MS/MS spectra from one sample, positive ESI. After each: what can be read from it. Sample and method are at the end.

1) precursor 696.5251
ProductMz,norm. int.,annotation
89.060,17,C4H9O2+
133.086,11,C6H13O3+
309.279,100,C20H37O2+
310.282,12,
What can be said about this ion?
Tentatively CCCCCCCCC=CCCCCCCCC(=O)OCCOCCOCCOCCOCCOCCOCCOCCOCCO or a related isomer (C36H70O11, [M+NH4]+). Estimated probability 0.65. Retention time: 8.4 min.
Candidates for C36H70O11 [M+NH4]+, with the chance of each: CCCCCCCCC=CCCCCCCCC(=O)OCCOCCOCCOCCOCCOCCOCCOCCOCCO: 65%; not listed: 35%

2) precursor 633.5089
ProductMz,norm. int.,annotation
67.054,67,C5H7+
69.070,34,C5H9+
81.070,94,C6H9+
93.070,42,C7H9+
95.086,100,C7H11+
109.101,55,C8H13+
121.101,39,C9H13+
135.117,37,C10H15+
335.258,56,C21H35O3+
337.274,100,C21H37O3+
Annotation?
Best ion formula, uncertain: C39H69O6+. Retention time: 8.4 min.

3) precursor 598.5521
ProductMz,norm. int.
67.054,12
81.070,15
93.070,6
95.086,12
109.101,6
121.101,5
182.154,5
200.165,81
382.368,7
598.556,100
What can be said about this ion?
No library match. Formula candidates: C35H72N3O4+ 0.16. By mass alone: 121.101 C9H13+, 109.101 C8H13+, 95.086 C7H11+, 93.070 C7H9+, 81.070 C6H9+, 67.054 C5H7+. Retention time: 8.4 min.

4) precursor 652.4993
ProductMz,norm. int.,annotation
89.060,12,
133.086,8,
309.279,100,C20H37O2+
310.282,12,
Annotation?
Tentatively CCCCCCCCC=CCCCCCCCC(=O)OCCOCCOCCOCCOCCOCCOCCOCCO or a related isomer (C34H66O10, [M+NH4]+). Estimated probability 0.59. Retention time: 8.5 min.
Candidates for C34H66O10 [M+NH4]+, with the chance of each: CCCCCCCCC=CCCCCCCCC(=O)OCCOCCOCCOCCOCCOCCOCCOCCO: 59%; not listed: 41%

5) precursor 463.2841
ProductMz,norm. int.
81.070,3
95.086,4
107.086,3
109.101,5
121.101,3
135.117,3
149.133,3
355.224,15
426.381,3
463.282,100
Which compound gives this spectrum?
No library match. No confident formula. By mass alone: 149.133 C11H17+, 135.117 C10H15+, 121.101 C9H13+, 109.101 C8H13+, 107.086 C8H11+, 95.086 C7H11+, 81.070 C6H9+. Retention time: 8.5 min.

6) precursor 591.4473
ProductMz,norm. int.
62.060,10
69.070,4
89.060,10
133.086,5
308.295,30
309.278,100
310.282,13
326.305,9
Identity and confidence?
C32H63O9+; most likely C32H62O9 as [M+H]+. No structure assigned. Retention time: 8.5 min.

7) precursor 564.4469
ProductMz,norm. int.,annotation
62.060,6,
89.060,6,
282.279,7,C18H36NO+
308.295,16,C20H38NO+
309.279,100,C20H37O2+
310.282,10,
326.305,5,C20H40NO2+
What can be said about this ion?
Tentatively CCCCCCCCC=CCCCCCCCC(=O)OCCOCCOCCOCCOCCOCCO or a related isomer (C30H58O8, [M+NH4]+). Estimated probability 0.65. Retention time: 8.5 min.
Candidates for C30H58O8 [M+NH4]+, with the chance of each: CCCCCCCCC=CCCCCCCCC(=O)OCCOCCOCCOCCOCCOCCO: 65%; not listed: 35%

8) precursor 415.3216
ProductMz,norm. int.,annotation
58.065,28,
69.070,18,C5H9+
119.086,33,C9H11+
125.096,18,C8H13O+
157.101,16,C12H13+
253.195,52,C19H25+
271.206,100,C19H27O+
309.279,39,C20H37O2+
312.171,16,
415.319,34,C27H43O3+ (precursor)
Annotation?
Likely diosgenin, CC1CCC2(OC1)OC1CC3C4CC=C5CC(O)CCC5(C)C4CCC3(C)C1C2C or a close isomer (C27H42O3, [M+H]+). Estimated probability 0.74. Retention time: 8.5 min.
Candidates for C27H42O3 [M+H]+, with the chance of each: diosgenin, CC1CCC2(OC1)OC1CC3C4CC=C5CC(O)CCC5(C)C4CCC3(C)C1C2C: 21%; CC1CCC2(OC1)OC1CC3C4CC(O)C5CC=CCC5(C)C4CCC3(C)C1C2C: 7%; Pseudodiosgenin, CC1=C(CCC(C)CO)OC2CC3C4CC=C5CC(O)CCC5(C)C4CCC3(C)C12: 4%; not listed: 68%

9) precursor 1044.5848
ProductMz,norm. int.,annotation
107.049,11,C7H7O+
133.065,8,C9H9O+
135.080,100,C9H11O+
136.084,4,
147.080,4,C10H11O+
173.096,30,C12H13O+
191.107,37,C12H15O2+
309.206,10,C18H29O4+
325.180,21,C21H25O3+
457.237,6,C30H33O4+
What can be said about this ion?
C63H82NO12+; most likely C63H78O12 as [M+NH4]+. No structure assigned. Estimated probability 0.77. Retention time: 8.5 min.

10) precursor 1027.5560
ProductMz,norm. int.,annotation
107.049,11,C7H7O+
133.065,19,C9H9O+
135.081,100,C9H11O+
173.096,37,C12H13O+
191.107,22,C12H15O2+
285.149,12,C18H21O3+
309.206,10,C18H29O4+
325.180,26,C21H25O3+
457.238,7,C30H33O4+
609.321,5,C39H45O6+
Annotation?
Best ion formula, uncertain: C63H79O12+. Estimated probability 0.52. Retention time: 8.6 min.

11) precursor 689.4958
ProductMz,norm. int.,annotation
67.054,2,C5H7+
69.070,2,C5H9+
81.070,3,C6H9+
95.086,2,C7H11+
306.279,2,
337.273,5,C21H37O3+
353.230,37,C18H34NaO5+
354.233,4,
409.256,10,C21H38NaO6+
689.495,100,C39H70NaO8+ (precursor)
Best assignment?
Best ion formula, uncertain: C39H70NaO8+. Another ion of the same compound would help confirm this. Estimated probability 0.65. Retention time: 8.6 min.

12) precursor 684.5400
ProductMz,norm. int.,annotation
67.054,31,C5H7+
81.070,36,C6H9+
95.086,30,C7H11+
109.101,33,C8H13+
229.144,43,C12H21O4+
269.175,26,C15H25O4+
282.279,17,C18H36NO+
337.274,100,C21H37O3+
491.373,28,
531.405,38,
Which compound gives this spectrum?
Best ion formula, uncertain: C39H74NO8+. This scan alone may not settle the call. Estimated probability 0.75. Retention time: 8.6 min.

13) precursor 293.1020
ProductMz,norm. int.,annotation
69.070,21,C5H9+
81.070,19,C6H9+
83.086,26,C6H11+
95.086,22,C7H11+
97.101,22,C7H13+
109.101,15,C8H13+
229.086,23,C14H13O3+ loss of CH2O2 + H2O
257.081,100,C15H13O4+ loss of 2 H2O
275.092,36,C15H15O5+ loss of H2O
275.273,15,
Best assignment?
Tentatively Altenuene, COc1cc(O)c2c(c1)C1=CC(O)C(O)CC1(C)OC2=O or a related isomer (C15H16O6, [M+H]+). Estimated probability 0.62. Retention time: 8.6 min.
Candidates for C15H16O6 [M+H]+, with the chance of each: Altenuene, COc1cc(O)c2c(c1)C1=CC(O)C(O)CC1(C)OC2=O: 48%; not listed: 52%

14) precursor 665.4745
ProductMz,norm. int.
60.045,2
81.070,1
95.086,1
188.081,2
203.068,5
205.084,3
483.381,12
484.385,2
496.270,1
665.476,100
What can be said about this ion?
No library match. No confident formula. By mass alone: 95.086 C7H11+, 81.070 C6H9+, 60.045 C2H6NO+. Retention time: 8.6 min.

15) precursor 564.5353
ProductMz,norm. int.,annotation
62.060,41,C2H8NO+
184.170,18,C11H22NO+
282.279,42,C18H36NO+
300.290,11,C18H38NO2+
308.295,100,C20H38NO+
309.277,72,
310.282,10,
326.305,29,C20H40NO2+
Annotation?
C36H70NO3+; most likely C36H69NO3 as [M+H]+. No structure assigned. Estimated probability 0.88. Retention time: 8.6 min.
Candidates for C36H69NO3 [M+H]+, with the chance of each: N-hexadecanoyl-N-(2-hydroxyethyl)octadec-9-enamide, CCCCCCCCC=CCCCCCCCC(=O)N(CCO)C(=O)CCCCCCCCCCCCCCC: 19%; CCCCCCCCC=CCCCCCCCC(=O)NCCOC(=O)CCCCCCCCCCCCCCC (in silico): 10%; CCCCCCCCC=CCCCCCCCC(=O)OCCNC(=O)CCCCCCCCCCCCCCC (in silico): 7%; not listed: 64%

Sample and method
Organism: Alternaria
MS platform: Q Exactive
Study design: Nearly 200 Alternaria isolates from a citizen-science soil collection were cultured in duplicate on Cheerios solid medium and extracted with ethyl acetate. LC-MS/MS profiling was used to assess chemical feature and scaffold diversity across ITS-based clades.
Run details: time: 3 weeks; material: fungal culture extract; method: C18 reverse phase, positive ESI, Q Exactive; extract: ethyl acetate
Dataset: Chemical and Genetic Fungal Diversity
Tags: LCMS, ALTERNARIA
MassIVE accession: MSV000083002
